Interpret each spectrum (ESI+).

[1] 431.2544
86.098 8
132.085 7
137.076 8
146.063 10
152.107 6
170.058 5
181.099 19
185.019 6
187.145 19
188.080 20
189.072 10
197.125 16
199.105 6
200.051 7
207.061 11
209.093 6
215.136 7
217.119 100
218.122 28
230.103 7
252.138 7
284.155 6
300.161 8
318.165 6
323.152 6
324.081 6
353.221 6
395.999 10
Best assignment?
Ion C19H35N4O7+, likely [M+H]+ of C19H34N4O7; structure open. This scan alone may not settle the call. Confidence 0.80. Retention time: 104 s.

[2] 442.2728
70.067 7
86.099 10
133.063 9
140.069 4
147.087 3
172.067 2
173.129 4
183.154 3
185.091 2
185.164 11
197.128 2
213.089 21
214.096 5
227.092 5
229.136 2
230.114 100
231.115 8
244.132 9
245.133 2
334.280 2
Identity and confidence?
Best ion formula, uncertain: C25H36N3O4+. The call may need more than this one scan. Confidence 0.60. Retention time: 110 s.

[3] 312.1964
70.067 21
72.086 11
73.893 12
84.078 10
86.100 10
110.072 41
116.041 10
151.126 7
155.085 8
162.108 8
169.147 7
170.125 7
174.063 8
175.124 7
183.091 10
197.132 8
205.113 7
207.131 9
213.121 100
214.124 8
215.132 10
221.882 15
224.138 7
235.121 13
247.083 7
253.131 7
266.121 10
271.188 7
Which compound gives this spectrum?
Best ion formula, uncertain: C20H26NO2+. This scan alone may not settle the call. Some main peaks are unassigned, so the spectrum may be mixed. Retention time: 112 s.

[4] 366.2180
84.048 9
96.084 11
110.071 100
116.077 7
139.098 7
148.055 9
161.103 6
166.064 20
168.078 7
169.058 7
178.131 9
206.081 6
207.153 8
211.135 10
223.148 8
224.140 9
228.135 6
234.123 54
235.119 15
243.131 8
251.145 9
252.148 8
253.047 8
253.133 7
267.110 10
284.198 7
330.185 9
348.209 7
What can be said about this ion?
Ion C17H28N5O4+, likely [M+H]+ of C17H27N5O4; structure open. This scan alone may not settle the call. Confidence 0.78. Retention time: 113 s.
Possible structures for C17H27N5O4 [M+H]+ (probability): 0.34 CC(C)CC(N)C(=O)NC(Cc1cnc[nH]1)C(=O)N1CCCC1C(=O)O; 0.08 CCC(C)C(N)C(=O)NC(Cc1cnc[nH]1)C(=O)N1CCCC1C(=O)O; 0.58 something else

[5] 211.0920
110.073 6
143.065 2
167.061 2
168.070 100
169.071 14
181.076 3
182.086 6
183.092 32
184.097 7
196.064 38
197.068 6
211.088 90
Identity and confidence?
Best ion formula, uncertain: C10H15N2OS+. This ion alone may not settle the call. Confidence 0.58. Retention time: 114 s.

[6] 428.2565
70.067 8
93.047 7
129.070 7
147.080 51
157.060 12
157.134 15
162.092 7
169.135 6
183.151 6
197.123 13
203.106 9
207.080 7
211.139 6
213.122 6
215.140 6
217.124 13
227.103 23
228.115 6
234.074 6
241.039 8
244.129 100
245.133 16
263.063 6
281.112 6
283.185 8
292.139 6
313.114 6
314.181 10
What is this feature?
Ion C19H34N5O6+, likely [M+H]+ of C19H33N5O6; structure open. This scan alone may not settle the call. Confidence 0.78. Retention time: 117 s.
Possible structures for C19H33N5O6 [M+H]+ (probability): 0.09 CCC(C)C(NC(=O)C(C)N)C(=O)N1CCCC1C(=O)NC(CCC(N)=O)C(=O)O (in silico); 0.06 CC(C)CC(NC(=O)C(C)N)C(=O)N1CCCC1C(=O)NC(CCC(N)=O)C(=O)O (in silico); 0.85 something else

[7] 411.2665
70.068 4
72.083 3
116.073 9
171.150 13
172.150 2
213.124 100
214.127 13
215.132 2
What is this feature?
Likely CC(C)C(N)C(=O)NC(C(=O)N1CCCC1C(=O)N1CCCC1C(=O)O)C(C)C or a close isomer (C20H34N4O5, [M+H]+). Likely class: Polypeptides. Confidence 0.77. Retention time: 120 s.
Possible structures for C20H34N4O5 [M+H]+ (probability): 0.77 CC(C)C(N)C(=O)NC(C(=O)N1CCCC1C(=O)N1CCCC1C(=O)O)C(C)C; 0.23 something else

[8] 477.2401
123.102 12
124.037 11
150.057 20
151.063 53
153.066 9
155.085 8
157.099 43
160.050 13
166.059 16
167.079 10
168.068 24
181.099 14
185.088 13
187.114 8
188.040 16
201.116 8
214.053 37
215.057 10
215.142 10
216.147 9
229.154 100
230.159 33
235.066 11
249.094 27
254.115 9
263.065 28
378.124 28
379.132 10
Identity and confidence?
Ion C20H37N4O7S+, likely [M+H]+ of C20H36N4O7S; structure open. This scan alone may not settle the call. Confidence 0.81. Retention time: 125 s.
Possible structures for C20H36N4O7S [M+H]+ (probability): 0.07 CCC(C)C(NC(=O)C1CCCN1C(=O)C(CCS(C)=O)NC(=O)C(N)C(C)O)C(=O)O (in silico); 0.03 CC(C)CC(NC(=O)C1CCCN1C(=O)C(CCS(C)=O)NC(=O)C(N)C(C)O)C(=O)O (in silico); 0.90 something else

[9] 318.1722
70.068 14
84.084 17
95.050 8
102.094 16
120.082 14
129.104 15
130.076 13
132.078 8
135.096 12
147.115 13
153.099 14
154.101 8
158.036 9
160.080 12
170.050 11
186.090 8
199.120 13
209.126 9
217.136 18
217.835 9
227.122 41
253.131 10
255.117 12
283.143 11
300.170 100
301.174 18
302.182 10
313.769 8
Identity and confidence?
Best ion formula, uncertain: C18H24NO4+. This scan alone may not settle the call. Some main peaks are unassigned, so the spectrum may be mixed. Retention time: 127 s.

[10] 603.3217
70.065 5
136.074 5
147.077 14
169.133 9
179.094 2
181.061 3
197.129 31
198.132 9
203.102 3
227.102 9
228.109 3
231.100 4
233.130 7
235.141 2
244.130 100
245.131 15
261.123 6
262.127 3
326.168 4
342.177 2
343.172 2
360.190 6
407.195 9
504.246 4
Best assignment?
Likely CC(C)C(N)C(=O)N1CCCC1C(=O)NC(Cc1ccc(O)cc1)C(=O)N1CCCC1C(=O)NC(CCC(N)=O)C(=O)O or a close isomer (C29H42N6O8, [M+H]+). Likely class: Polypeptides. Confidence 0.76. Retention time: 127 s.
Possible structures for C29H42N6O8 [M+H]+ (probability): 0.76 CC(C)C(N)C(=O)N1CCCC1C(=O)NC(Cc1ccc(O)cc1)C(=O)N1CCCC1C(=O)NC(CCC(N)=O)C(=O)O; 0.24 something else

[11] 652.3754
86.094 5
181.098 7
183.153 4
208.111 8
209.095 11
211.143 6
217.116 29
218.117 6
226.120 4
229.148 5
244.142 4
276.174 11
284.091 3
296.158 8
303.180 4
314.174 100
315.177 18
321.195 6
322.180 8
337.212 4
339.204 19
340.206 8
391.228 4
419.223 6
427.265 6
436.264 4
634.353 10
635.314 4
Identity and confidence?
Ion C30H50N7O9+, likely [M+H]+ of C30H49N7O9; structure open. Likely class: Polypeptides. Confidence 0.87. Retention time: 131 s.
Possible structures for C30H49N7O9 [M+H]+ (probability): 0.13 CC(C)CC(NC(=O)C1CCCN1C(=O)C(N)CCC(N)=O)C(=O)N1CCCC1C(=O)N1CCCC1C(=O)NC(C(=O)O)C(C)O (in silico); 0.87 something else

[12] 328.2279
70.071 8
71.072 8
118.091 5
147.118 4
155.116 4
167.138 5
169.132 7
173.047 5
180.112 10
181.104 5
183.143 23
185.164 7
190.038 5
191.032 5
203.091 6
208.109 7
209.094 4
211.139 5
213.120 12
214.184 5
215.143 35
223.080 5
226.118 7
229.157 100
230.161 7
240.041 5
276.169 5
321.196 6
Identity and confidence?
Best ion formula, uncertain: C21H30NO2+. The call may need more than this one scan. Confidence 0.62. Retention time: 133 s.

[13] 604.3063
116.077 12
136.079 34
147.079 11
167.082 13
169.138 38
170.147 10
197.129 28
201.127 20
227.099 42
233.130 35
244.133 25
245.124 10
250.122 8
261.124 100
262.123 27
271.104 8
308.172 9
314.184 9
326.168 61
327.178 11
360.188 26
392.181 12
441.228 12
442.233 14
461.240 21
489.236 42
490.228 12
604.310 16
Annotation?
[M+H]+ of C29H41N5O9; a weak lead is beta-casochemotide-1, CC(C)C(NC(=O)C1CCCN1C(=O)C(N)Cc1ccc(O)cc1)C(=O)NC(CCC(=O)O)C(=O)N1CCCC1C(=O)O or something close to it. Likely class: Polypeptides. This scan alone may not settle the call. Confidence 0.51. Retention time: 136 s.
Possible structures for C29H41N5O9 [M+H]+ (probability): 0.37 beta-casochemotide-1, CC(C)C(NC(=O)C1CCCN1C(=O)C(N)Cc1ccc(O)cc1)C(=O)NC(CCC(=O)O)C(=O)N1CCCC1C(=O)O; 0.63 something else

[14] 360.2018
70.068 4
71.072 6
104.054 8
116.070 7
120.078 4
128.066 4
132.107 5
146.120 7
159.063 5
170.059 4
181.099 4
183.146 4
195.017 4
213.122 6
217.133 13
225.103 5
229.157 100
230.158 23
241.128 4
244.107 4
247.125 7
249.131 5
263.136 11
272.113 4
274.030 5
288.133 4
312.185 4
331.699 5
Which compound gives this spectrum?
Best ion formula, uncertain: C17H30NO7+. The call may need more than this one scan. Confidence 0.57. Retention time: 139 s.

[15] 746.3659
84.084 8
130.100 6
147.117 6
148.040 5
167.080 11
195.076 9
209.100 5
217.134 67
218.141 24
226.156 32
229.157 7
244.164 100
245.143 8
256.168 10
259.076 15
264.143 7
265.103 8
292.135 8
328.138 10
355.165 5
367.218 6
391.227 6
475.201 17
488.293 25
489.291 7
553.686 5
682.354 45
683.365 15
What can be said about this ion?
Ion C35H52N7O9S+, likely [M+H]+ of C35H51N7O9S; structure open. Likely class: Polypeptides. Confidence 0.89. Retention time: 140 s.
Possible structures for C35H51N7O9S [M+H]+ (probability): 0.22 CS(=O)CCC(NC(=O)C1CCC(=O)N1)C(=O)N1CCCC1C(=O)NC(Cc1ccccc1)C(=O)N1CCCC1C(=O)NC(CCCCN)C(=O)O (in silico); 0.78 something else

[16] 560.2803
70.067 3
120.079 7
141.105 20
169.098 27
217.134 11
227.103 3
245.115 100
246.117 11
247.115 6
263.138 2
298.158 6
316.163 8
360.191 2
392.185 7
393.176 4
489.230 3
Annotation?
Likely CC(N)C(=O)N1CCCC1C(=O)NC(Cc1ccccc1)C(=O)N1CCCC1C(=O)NC(CCC(=O)O)C(=O)O or a close isomer (C27H37N5O8, [M+H]+). Likely class: Polypeptides. Confidence 0.76. Retention time: 142 s.
Possible structures for C27H37N5O8 [M+H]+ (probability): 0.76 CC(N)C(=O)N1CCCC1C(=O)NC(Cc1ccccc1)C(=O)N1CCCC1C(=O)NC(CCC(=O)O)C(=O)O; 0.24 something else

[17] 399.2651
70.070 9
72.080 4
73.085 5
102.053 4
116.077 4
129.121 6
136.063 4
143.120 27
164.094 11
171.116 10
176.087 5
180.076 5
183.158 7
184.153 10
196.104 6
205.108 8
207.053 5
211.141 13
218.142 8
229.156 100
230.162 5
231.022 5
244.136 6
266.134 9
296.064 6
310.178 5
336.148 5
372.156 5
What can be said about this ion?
Best ion formula, uncertain: C19H35N4O5+. This scan alone may not settle the call. Confidence 0.78. Retention time: 142 s.
Possible structures for C19H34N4O5 [M+H]+ (probability): 0.12 CCC(C)C(NC(=O)C1CCCN1C(=O)C(NC(=O)C(C)N)C(C)C)C(=O)O; 0.88 something else

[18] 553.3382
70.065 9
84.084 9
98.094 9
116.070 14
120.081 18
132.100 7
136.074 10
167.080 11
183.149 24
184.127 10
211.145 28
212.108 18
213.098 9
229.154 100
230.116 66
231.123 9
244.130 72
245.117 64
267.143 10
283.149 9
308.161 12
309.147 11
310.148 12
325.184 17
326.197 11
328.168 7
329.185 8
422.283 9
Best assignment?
Ion C26H45N6O7+, likely [M+H]+ of C26H44N6O7; structure open. This scan alone may not settle the call. Confidence 0.83. Retention time: 142 s.
Possible structures for C26H44N6O7 [M+H]+ (probability): 0.30 CC(C)CC(N)C(=O)N1CCCC1C(=O)NC(C(=O)N1CCCC1C(=O)NC(CCC(N)=O)C(=O)O)C(C)C; 0.06 CCC(C)C(N)C(=O)N1CCCC1C(=O)NC(C(=O)N1CCCC1C(=O)NC(CCC(N)=O)C(=O)O)C(C)C (in silico); 0.64 something else

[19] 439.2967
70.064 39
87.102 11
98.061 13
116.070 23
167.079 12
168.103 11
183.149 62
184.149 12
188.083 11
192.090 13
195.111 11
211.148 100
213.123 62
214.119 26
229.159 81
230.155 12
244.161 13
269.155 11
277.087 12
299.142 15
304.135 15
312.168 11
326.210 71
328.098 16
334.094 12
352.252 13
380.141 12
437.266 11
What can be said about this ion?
Ion C22H39N4O5+, likely [M+H]+ of C22H38N4O5; structure open. This scan alone may not settle the call. Confidence 0.75. Retention time: 144 s.

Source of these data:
Organism or sample type: Pseudomonas aeruginosa
MS platform: microTOF LC
Study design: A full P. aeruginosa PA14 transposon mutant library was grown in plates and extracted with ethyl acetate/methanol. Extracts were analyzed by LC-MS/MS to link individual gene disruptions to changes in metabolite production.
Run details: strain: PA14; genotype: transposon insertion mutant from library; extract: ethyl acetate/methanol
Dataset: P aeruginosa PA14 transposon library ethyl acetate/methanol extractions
Keywords: proteomics
